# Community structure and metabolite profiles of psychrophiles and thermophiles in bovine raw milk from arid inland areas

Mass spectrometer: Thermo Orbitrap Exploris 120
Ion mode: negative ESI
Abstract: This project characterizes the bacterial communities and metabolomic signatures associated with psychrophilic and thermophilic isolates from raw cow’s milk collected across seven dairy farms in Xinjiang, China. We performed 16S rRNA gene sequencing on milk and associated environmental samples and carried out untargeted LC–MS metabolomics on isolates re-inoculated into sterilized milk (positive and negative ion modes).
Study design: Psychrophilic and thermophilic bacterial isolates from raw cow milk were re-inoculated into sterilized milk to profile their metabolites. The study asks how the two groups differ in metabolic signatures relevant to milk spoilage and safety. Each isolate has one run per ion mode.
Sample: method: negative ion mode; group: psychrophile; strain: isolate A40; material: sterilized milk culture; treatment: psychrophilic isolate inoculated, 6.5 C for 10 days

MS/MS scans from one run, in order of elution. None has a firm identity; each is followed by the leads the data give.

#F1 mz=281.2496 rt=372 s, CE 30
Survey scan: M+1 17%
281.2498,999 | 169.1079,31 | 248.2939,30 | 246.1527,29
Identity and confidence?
Composition C18H33O2-; not identified further. May be an in-source fragment.

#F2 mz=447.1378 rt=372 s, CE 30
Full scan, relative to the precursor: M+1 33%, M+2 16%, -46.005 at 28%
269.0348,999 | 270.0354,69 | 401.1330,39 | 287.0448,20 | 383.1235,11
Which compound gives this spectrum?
Ranked ion formulas (unconfirmed): C16H23N4O11- (100% of fragment height).

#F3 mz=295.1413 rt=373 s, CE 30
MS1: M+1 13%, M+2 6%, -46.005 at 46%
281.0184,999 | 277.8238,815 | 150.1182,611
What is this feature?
Ion formula probably C12H23O8-. A better scan would help confirm this. Some main peaks are unassigned, so the spectrum may be mixed.

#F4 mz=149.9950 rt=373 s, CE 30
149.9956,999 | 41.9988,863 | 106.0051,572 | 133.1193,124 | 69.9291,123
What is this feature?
Ion formula probably C5N3O3-.

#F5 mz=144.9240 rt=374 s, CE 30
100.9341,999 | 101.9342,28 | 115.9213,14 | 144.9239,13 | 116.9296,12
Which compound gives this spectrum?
Likely inorganic or metal-containing ion. A better scan would help confirm this. Estimated probability 0.74.

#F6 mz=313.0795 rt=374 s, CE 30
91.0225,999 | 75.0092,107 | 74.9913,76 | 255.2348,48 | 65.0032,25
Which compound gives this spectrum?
Ranked ion formulas (unconfirmed): C11H21O6S2- (89% of fragment height). Top candidate: [M-H]- of C11H22O6S2.

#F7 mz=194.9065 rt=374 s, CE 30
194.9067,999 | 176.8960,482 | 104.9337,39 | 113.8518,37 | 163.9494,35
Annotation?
Likely inorganic or metal-containing ion. Estimated probability 0.65.

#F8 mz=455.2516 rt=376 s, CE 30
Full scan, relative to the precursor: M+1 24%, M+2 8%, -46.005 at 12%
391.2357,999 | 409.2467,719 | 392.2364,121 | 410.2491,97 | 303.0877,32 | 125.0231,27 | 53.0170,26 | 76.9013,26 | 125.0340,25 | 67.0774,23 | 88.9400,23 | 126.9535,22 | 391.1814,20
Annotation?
Ranked ion formulas (unconfirmed): C21H35N4O7- (55% of fragment height); C23H40N2O3PS- (64% of fragment height). Mass differences fit CH2O2 to 409.2467, CH2O2 + H2O to 391.2357.

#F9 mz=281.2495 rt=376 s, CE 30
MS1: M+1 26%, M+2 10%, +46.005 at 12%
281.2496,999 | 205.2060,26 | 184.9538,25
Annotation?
Composition C18H33O2-; not identified further. A better scan would help confirm this.

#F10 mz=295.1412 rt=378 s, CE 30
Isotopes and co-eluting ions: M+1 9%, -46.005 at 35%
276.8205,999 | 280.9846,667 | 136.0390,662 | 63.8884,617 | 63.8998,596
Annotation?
Ion formula probably C12H23O8-. A better scan would help confirm this.

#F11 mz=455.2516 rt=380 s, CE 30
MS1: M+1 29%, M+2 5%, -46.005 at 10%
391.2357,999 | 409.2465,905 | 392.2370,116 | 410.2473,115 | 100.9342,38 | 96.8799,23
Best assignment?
Ranked ion formulas (unconfirmed): C23H40N2O3PS- (77% of fragment height). Mass differences fit CH2O2 to 409.2465, CH2O2 + H2O to 391.2357.

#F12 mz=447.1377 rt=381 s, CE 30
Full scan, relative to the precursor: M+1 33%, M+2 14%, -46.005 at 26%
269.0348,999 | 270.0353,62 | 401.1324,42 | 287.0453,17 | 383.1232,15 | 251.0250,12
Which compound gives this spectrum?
Ranked ion formulas (unconfirmed): C16H23N4O11- (100% of fragment height).

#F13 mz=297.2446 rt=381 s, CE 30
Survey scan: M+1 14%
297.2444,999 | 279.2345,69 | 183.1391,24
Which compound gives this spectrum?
Tentatively FA 18:1+1O, CCCCCCCCC1OC1CCCCCCCC(=O)O or a related isomer (C18H34O3, [M-H]-). A better scan would help confirm this. Estimated probability 0.60.
Possible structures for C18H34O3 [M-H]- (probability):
  FA 18:1+1O, CCCCCCCCC1OC1CCCCCCCC(=O)O, p=0.33
  12-Oxooctadecanoic acid, CCCCCCC(=O)CCCCCCCCCCC(=O)O, p=0.03
  10-Oxooctadecanoic acid, CCCCCCCCC(=O)CCCCCCCCC(=O)O, p=0.03
  not listed, p=0.61

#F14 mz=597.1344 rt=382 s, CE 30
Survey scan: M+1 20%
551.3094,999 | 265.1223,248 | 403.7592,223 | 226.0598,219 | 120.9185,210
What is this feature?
Ion formula probably C34H26ClO8-. Another ion of the same compound would help confirm this. Some main peaks are unassigned, so the spectrum may be mixed.

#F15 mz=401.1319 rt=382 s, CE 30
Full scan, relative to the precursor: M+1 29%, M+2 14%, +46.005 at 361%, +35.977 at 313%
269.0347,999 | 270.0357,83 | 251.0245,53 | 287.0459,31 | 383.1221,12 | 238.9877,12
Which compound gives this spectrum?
Ranked ion formulas (unconfirmed): C17H26N2O5PS- (91% of fragment height).
